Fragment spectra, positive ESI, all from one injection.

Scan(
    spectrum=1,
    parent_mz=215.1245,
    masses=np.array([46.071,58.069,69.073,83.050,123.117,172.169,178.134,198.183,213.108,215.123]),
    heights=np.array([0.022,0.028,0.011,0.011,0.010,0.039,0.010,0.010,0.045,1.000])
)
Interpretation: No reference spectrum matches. No formula scored well. Retention time: 13.0 min.

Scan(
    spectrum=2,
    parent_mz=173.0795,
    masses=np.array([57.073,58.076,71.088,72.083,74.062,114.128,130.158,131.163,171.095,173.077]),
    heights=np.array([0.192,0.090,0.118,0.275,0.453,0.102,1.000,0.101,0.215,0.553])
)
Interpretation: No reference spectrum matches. No formula scored well. Retention time: 13.0 min.

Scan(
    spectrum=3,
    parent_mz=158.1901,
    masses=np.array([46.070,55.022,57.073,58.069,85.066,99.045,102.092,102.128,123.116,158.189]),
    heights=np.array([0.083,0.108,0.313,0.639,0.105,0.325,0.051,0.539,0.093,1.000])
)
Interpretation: Ion formula C10H24N+; adduct and structure open. A better scan would help confirm this. Retention time: 13.4 min.

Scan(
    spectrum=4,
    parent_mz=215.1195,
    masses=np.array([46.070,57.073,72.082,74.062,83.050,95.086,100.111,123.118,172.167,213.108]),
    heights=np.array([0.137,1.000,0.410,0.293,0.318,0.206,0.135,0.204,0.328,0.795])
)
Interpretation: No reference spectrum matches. No formula scored well. Fragments with one fitting formula: 123.118 C9H15+, 100.111 C6H14N+, 95.086 C7H11+, 83.050 C5H7O+. Retention time: 13.5 min.

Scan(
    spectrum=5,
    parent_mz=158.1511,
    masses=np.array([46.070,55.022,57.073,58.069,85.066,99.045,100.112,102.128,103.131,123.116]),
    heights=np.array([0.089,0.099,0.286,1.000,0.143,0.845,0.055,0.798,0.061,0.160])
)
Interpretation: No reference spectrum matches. No formula scored well. Fragments with one fitting formula: 102.128 C6H16N+, 100.112 C6H14N+. Retention time: 13.5 min.

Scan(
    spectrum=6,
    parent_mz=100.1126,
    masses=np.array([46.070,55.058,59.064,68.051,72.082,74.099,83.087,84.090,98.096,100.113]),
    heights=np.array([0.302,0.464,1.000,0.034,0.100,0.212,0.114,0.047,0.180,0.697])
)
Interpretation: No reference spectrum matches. No formula scored well. Mass differences fit NH3 to 83.087. Fragments with one fitting formula: 98.096 C6H12N+, 72.082 C4H10N+. Retention time: 13.7 min.

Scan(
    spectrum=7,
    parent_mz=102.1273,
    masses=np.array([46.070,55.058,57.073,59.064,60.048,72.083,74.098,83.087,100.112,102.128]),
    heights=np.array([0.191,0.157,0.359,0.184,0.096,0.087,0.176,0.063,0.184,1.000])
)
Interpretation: Ion formula C6H16N+; adduct and structure open. A better scan would help confirm this. Retention time: 13.7 min.

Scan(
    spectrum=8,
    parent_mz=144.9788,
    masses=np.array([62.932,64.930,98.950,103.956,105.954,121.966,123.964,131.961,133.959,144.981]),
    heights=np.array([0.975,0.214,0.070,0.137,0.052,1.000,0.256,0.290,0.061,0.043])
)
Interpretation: Likely inorganic or metal-containing ion. Retention time: 13.8 min.

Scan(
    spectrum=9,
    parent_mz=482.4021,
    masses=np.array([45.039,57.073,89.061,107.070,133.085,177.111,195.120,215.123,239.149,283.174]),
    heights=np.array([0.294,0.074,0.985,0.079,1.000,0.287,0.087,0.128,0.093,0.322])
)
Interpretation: C25H56NO7+; most likely C25H52O7 as [M+NH4]+. No structure assigned. Class: Organooxygen compounds. Retention time: 13.8 min.
Possible structures for C25H52O7 [M+NH4]+ (probability): CCCCCCCCCCCCCOCCOCCOCCOCCOCCOCCO (0.27); CCCCCCCCCCCC(C)OCCOCCOCCOCCOCCOCCO (in silico) (0.08); not listed (0.65)
Peak assignments: 283.174 C12H27O7+; 239.149 C10H23O6+; 107.070 C4H11O3+

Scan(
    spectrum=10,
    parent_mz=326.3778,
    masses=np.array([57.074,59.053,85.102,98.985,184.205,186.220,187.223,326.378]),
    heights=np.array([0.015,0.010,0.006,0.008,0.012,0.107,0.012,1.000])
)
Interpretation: Best ion formula, uncertain: C22H48N+. A better scan would help confirm this. Retention time: 13.9 min.

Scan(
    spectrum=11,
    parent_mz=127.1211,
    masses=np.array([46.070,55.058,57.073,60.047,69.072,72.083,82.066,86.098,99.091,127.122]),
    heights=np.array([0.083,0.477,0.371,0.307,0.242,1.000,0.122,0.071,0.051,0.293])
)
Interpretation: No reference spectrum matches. No formula scored well. Fragments with one fitting formula: 99.091 C5H11N2+. Retention time: 13.9 min.

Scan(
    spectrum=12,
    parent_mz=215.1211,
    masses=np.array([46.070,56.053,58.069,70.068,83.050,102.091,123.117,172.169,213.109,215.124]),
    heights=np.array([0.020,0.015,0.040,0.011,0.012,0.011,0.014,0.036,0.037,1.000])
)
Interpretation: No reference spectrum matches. No formula scored well. Fragments with one fitting formula: 123.117 C9H15+, 83.050 C5H7O+. Retention time: 13.9 min.

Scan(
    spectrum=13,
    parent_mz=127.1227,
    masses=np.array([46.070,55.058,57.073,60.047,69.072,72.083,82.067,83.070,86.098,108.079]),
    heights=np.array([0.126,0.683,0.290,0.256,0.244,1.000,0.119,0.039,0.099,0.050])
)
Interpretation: Best ion formula, uncertain: C7H15N2+. A better scan would help confirm this. Some main peaks are unassigned, so the spectrum may be mixed. Retention time: 14.0 min.

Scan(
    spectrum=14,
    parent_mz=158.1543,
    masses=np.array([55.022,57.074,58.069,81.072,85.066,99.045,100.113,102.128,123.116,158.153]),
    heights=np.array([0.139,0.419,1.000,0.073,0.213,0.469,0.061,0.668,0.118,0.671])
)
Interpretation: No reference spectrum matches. No formula scored well. Fragments with one fitting formula: 102.128 C6H16N+, 100.113 C6H14N+, 85.066 C5H9O+. Retention time: 14.0 min.

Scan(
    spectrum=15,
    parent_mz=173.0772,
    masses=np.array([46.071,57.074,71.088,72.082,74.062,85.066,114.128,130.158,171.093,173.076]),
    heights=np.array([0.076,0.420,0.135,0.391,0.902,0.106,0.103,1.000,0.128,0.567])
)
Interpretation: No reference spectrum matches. No formula scored well. Fragments with one fitting formula: 85.066 C5H9O+. Retention time: 14.1 min.

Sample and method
Organism: Taonia atomaria
Mass spectrometer: LCMS-qTOF
Preparation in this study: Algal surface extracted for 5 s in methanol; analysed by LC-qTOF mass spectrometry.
Study design: Surface metabolites of the brown alga Taonia atomaria were extracted by a brief methanol dip as part of the EMBRC-France EMPREINTES project.
Extract: methanol, 5 s surface dip
Material: algal surface extract
Data set: Taonia atomaria EMPREINTES project
Keywords: Seaweed Surface Metabolomics
MassIVE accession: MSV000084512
